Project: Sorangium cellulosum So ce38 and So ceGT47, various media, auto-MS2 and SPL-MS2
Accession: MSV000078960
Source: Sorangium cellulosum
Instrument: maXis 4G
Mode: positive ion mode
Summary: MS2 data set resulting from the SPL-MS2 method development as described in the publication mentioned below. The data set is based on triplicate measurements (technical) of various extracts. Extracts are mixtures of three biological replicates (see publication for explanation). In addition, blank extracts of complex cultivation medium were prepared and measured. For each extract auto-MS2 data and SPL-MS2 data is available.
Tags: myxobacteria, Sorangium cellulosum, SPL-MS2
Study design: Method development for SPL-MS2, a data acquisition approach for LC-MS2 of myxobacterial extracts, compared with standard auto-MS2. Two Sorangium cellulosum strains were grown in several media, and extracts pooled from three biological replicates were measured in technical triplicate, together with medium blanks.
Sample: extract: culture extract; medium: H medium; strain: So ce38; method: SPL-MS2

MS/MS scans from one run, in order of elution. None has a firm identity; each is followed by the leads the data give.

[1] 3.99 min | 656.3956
m/z 185.1653 intensiteit 178 = C10H21N2O+
m/z 205.1001 intensiteit 121 = C16H13+
m/z 213.1608 intensiteit 395 = C11H21N2O2+
m/z 216.0974 intensiteit 389 = C8H14N3O4+
m/z 217.1012 intensiteit 81
m/z 229.1573 intensiteit 86
m/z 282.1806 intensiteit 90 = C14H24N3O3+
m/z 299.2112 intensiteit 101 = C19H27N2O+
m/z 300.1912 intensiteit 88
m/z 311.1728 intensiteit 138
m/z 317.2176 intensiteit 182 = C14H29N4O4+
m/z 326.2371 intensiteit 90 = C12H32N5O5+
m/z 329.1812 intensiteit 607
m/z 330.1835 intensiteit 134
m/z 339.1677 intensiteit 102
m/z 353.1806 intensiteit 79
m/z 410.2386 intensiteit 455
m/z 411.2407 intensiteit 103
m/z 414.2719 intensiteit 73
m/z 428.2490 intensiteit 999
m/z 429.2512 intensiteit 184
m/z 442.2625 intensiteit 114
m/z 470.2594 intensiteit 71
m/z 513.3427 intensiteit 130
m/z 514.3383 intensiteit 82
m/z 524.3055 intensiteit 79
m/z 541.3335 intensiteit 481
m/z 542.3389 intensiteit 167
ID: Likely formula C30H53N7O9 ([M+H]+, ion C30H54N7O9+).
Ranked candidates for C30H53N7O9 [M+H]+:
  CC(C)CC(NC(=O)C(CO)NC(=O)C(N)CCC(N)=O)C(=O)NC(C(=O)NC(CC(C)C)C(=O)N1CCCC1C(=O)O)C(C)C (in silico) (0.11)
  something else (0.89)

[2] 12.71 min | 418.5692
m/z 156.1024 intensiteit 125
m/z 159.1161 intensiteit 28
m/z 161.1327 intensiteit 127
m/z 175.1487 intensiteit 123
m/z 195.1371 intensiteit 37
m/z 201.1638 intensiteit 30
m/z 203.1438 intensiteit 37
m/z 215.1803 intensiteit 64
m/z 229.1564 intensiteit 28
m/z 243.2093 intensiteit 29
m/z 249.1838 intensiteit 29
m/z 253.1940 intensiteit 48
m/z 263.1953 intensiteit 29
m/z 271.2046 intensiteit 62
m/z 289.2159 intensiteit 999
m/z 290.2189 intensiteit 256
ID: Fragments with one fitting formula: 161.1327 C12H17+, 156.1024 C8H14NO2+. Formula: undetermined. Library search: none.

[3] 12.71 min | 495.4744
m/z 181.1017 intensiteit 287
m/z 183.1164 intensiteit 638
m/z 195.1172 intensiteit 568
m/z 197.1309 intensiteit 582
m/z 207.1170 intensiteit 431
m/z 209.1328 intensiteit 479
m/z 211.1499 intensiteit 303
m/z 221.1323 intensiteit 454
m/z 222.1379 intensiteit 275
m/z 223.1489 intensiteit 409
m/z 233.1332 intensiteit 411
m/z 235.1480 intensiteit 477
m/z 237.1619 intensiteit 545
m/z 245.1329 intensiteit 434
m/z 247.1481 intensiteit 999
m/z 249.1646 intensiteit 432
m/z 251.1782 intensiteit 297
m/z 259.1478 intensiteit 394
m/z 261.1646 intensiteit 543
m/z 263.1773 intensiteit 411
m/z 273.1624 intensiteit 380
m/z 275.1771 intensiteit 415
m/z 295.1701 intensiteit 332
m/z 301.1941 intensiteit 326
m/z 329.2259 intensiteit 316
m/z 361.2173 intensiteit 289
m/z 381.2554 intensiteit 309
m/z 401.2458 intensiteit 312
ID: Formula candidates: C32H63O3+ (83% of fragment height). The first would be C32H62O3 as [M+H]+. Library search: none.

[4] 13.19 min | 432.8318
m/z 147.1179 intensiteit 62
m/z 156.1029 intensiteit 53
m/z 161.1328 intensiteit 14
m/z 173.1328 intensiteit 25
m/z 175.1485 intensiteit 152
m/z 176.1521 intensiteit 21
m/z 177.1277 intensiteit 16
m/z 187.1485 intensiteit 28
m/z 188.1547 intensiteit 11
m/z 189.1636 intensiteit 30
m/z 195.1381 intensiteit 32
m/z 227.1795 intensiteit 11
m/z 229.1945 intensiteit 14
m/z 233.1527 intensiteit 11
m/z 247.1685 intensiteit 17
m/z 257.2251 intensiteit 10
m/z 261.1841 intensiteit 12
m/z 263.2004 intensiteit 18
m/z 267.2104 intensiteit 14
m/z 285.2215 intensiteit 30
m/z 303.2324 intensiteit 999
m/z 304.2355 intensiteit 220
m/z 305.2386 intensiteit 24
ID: Fragments with one fitting formula: 156.1029 C8H14NO2+, 147.1179 C11H15+. Formula: undetermined. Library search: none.

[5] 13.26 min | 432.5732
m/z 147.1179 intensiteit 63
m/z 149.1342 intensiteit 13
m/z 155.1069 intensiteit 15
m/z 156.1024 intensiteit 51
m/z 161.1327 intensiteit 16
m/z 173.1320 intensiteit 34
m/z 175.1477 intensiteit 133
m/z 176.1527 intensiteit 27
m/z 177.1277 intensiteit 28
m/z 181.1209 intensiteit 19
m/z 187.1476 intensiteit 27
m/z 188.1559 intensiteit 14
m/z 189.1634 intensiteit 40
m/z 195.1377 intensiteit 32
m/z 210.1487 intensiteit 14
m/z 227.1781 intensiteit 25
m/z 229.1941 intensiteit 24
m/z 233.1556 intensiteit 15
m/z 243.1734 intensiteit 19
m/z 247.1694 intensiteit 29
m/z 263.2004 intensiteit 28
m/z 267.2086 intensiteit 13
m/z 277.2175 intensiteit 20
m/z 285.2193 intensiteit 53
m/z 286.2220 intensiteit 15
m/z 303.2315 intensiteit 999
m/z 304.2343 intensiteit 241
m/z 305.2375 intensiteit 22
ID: Fragments with one fitting formula: 156.1024 C8H14NO2+, 147.1179 C11H15+. Formula: undetermined. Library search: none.

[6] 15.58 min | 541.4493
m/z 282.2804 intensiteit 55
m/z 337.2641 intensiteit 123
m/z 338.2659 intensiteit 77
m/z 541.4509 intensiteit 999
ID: Ion formula probably C38H57N2+. This scan alone may not settle the call.
